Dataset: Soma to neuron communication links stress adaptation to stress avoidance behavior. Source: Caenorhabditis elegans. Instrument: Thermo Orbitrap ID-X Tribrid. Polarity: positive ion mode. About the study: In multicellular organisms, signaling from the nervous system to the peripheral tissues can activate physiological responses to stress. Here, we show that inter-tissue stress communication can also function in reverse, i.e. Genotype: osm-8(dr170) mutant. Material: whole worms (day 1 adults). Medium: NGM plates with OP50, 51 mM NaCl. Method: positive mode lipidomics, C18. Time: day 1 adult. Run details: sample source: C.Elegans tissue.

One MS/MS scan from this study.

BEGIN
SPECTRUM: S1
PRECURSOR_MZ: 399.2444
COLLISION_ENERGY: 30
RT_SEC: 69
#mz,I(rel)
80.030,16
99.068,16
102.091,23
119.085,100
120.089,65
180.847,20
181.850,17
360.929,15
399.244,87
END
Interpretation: Fragments with one fitting formula: 119.085 C9H11+, 102.091 C5H12NO+.
